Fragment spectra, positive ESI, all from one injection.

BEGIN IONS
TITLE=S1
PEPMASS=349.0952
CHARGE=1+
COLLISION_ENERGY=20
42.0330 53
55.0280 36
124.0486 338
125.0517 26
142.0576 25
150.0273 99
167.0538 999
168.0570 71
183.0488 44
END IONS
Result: Likely siloxane background ion. Retention time: 5.0 min.

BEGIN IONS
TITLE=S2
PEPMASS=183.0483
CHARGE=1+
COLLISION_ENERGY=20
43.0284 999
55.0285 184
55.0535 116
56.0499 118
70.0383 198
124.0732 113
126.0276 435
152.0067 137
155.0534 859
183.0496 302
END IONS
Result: Likely 1-methyluric acid, Cn1c(=O)[nH]c2[nH]c(=O)[nH]c2c1=O (C6H6N4O3, [M+H]+). Likely class: Imidazopyrimidines. Retention time: 5.0 min.
Peaks:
55.0285: C2H3N2+
55.0535: C4H7+
56.0499: C3H6N+
126.0276: C4H4N3O2+ (C2H3NO lost)
183.0496: C6H7N4O3+ (precursor)
Ranked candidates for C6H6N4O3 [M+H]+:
1-methyluric acid, Cn1c(=O)[nH]c2[nH]c(=O)[nH]c2c1=O 0.75
CN1C(=O)NC(=N)C(=NC=O)C1=O 0.10
2-methoxy-7,9-dihydro-1H-purine-6,8-dione, COc1nc2[nH]c(=O)[nH]c2c(=O)[nH]1 0.04
not listed 0.11

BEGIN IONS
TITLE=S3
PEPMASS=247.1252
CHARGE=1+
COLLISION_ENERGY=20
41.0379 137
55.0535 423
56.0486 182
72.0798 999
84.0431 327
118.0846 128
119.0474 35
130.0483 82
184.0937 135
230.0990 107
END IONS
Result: [M+H]+ of C10H18N2O5; best candidate, uncertain: gamma-glutamylvaline, CC(C)C(NC(=O)CCC(N)C(=O)O)C(=O)O. Retention time: 5.0 min.
Peaks:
41.0379: C3H5+
55.0535: C4H7+
56.0486: C3H6N+
72.0798: C4H10N+
84.0431: C4H6NO+
118.0846: C5H12NO2+
130.0483: C5H8NO3+
184.0937: C9H14NO3+ (CH5NO2 lost)
230.0990: C10H16NO5+ (NH3 lost)
Ranked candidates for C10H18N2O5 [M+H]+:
gamma-glutamylvaline, CC(C)C(NC(=O)CCC(N)C(=O)O)C(=O)O 0.69
not listed 0.31

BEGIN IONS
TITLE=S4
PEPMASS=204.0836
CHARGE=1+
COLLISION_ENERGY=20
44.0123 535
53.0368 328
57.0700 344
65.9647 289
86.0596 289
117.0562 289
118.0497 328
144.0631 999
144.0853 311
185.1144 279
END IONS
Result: Best ion formula, uncertain: C8H14NO5+. This scan alone may not settle the call. Retention time: 5.0 min.
Peaks:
44.0123: CH2NO+
53.0368: C4H5+
57.0700: C4H9+
86.0596: C4H8NO+
118.0497: C4H8NO3+ (C4H6O2 lost)
144.0631: C6H10NO3+ (C2H4O2 lost)

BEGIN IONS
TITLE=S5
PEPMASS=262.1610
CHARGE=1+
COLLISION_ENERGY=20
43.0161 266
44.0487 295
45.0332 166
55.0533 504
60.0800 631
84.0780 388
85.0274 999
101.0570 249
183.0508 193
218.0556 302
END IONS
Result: Small ions: 60.0800 C3H10N+, 55.0533 C4H7+, 45.0332 C2H5O+, 44.0487 C2H6N+, 43.0161 C2H3O+. Candidate ion formulas, none certain: C12H24NO5+ 0.20. Retention time: 5.0 min.

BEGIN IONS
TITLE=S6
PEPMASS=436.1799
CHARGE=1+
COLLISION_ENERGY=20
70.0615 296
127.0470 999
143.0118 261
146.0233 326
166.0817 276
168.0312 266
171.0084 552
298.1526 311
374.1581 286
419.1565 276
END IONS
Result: Losses from the precursor: NH3 to 419.1565. Retention time: 5.0 min.

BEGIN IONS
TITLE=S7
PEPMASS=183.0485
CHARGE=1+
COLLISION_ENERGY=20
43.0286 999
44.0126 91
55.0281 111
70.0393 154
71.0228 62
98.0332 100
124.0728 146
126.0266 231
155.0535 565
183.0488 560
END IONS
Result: Likely 1-methyluric acid, Cn1c(=O)[nH]c2[nH]c(=O)[nH]c2c1=O (C6H6N4O3, [M+H]+). Likely class: Imidazopyrimidines. Retention time: 5.0 min.
Peaks:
44.0126: CH2NO+
55.0281: C2H3N2+
71.0228: C2H3N2O+
98.0332: C3H4N3O+ (C3H3NO2 lost)
183.0488: C6H7N4O3+ (precursor)
Ranked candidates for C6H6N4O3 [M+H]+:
1-methyluric acid, Cn1c(=O)[nH]c2[nH]c(=O)[nH]c2c1=O 0.76
CN1C(=O)NC(=N)C(=NC=O)C1=O 0.10
2-methoxy-7,9-dihydro-1H-purine-6,8-dione, COc1nc2[nH]c(=O)[nH]c2c(=O)[nH]1 0.04
not listed 0.10

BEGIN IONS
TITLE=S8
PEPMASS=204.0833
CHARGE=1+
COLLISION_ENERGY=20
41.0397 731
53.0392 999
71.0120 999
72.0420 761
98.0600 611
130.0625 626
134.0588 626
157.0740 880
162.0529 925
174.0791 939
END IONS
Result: Best ion formula, uncertain: C8H14NO5+. This scan alone may not settle the call. Retention time: 5.0 min.
Peaks:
41.0397: C3H5+
53.0392: C4H5+
71.0120: C3H3O2+
98.0600: C5H8NO+

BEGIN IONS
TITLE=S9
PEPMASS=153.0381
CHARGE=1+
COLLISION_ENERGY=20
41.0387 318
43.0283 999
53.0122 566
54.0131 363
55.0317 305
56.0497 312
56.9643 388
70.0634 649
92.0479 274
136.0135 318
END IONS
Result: Composition C5H5N4O2+; not identified further. This scan alone may not settle the call. Some main peaks are unassigned, so the spectrum may be mixed. Retention time: 5.0 min.

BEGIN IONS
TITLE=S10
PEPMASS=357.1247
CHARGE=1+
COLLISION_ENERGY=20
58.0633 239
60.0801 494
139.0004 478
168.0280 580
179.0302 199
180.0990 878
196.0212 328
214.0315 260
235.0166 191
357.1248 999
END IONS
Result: Small ions: 60.0801 C3H10N+, 58.0633 C3H8N+. Candidate ion formulas, none certain: C13H22N2NaO8+ 0.23. Retention time: 5.0 min.

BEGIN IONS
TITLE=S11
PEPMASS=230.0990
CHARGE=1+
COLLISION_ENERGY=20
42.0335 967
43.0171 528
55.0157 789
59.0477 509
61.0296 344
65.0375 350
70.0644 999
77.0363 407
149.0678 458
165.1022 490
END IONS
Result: Best ion formula, uncertain: C10H16NO5+. This scan alone may not settle the call. Retention time: 5.0 min.
Peaks:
42.0335: C2H4N+
43.0171: C2H3O+
55.0157: C3H3O+
59.0477: C3H7O+
61.0296: C2H5O2+
65.0375: C5H5+
70.0644: C4H8N+
77.0363: C6H5+

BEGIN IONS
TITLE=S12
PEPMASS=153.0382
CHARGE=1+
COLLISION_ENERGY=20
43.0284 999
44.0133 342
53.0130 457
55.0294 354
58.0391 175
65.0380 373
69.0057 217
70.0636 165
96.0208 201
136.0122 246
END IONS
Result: Best ion formula, uncertain: C5H5N4O2+. This scan alone may not settle the call. Retention time: 5.0 min.
Peaks:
44.0133: CH2NO+
53.0130: C2HN2+
55.0294: C2H3N2+ (C3H2N2O2 lost)

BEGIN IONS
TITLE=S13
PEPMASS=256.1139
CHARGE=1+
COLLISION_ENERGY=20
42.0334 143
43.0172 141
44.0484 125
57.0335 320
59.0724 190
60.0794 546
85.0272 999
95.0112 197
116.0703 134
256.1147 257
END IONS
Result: Best ion formula, uncertain: C12H18NO5+. This scan alone may not settle the call. Retention time: 5.0 min.
Peaks:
42.0334: C2H4N+
43.0172: C2H3O+
44.0484: C2H6N+
57.0335: C3H5O+
60.0794: C3H10N+
85.0272: C4H5O2+
95.0112: C5H3O2+
116.0703: C5H10NO2+
256.1147: C12H18NO5+ (precursor)
Ranked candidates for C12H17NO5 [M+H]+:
2-furoylcarnitine, C[N+](C)(C)CC(CC(=O)[O-])OC(=O)c1ccco1 0.42
not listed 0.58

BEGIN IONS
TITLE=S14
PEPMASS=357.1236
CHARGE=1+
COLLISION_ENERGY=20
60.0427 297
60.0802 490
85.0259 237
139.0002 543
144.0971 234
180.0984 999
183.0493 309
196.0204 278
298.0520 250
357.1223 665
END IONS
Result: Losses from the precursor: C3H9N to 298.0520. Small ions: 60.0802 C3H10N+, 60.0427 C2H6NO+. Retention time: 5.0 min.

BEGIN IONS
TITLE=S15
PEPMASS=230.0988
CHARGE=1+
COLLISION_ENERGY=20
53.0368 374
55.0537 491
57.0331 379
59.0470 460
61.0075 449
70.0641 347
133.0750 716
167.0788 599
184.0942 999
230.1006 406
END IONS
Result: Best ion formula, uncertain: C10H16NO5+. This scan alone may not settle the call. Retention time: 5.0 min.
Peaks:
53.0368: C4H5+
55.0537: C4H7+
57.0331: C3H5O+
59.0470: C3H7O+
70.0641: C4H8N+
184.0942: C9H14NO3+ (CH2O2 lost)
230.1006: C10H16NO5+ (precursor)

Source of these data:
Organism or sample type: Homo sapiens
MS platform: Bruker TIMS tof MS
Study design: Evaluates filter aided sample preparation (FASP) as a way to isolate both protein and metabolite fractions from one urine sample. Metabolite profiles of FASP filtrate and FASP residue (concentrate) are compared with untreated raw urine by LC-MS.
Material: urine
Extract: untreated raw urine
Sample metadata: chromatography: Reversed phase; Bruker Intensity Solo 1.8 C18-2 (2.1 × 100 mm 1.8 μm 90 Å); factor: Metabolite peak Area; sample source: Urine
Dataset: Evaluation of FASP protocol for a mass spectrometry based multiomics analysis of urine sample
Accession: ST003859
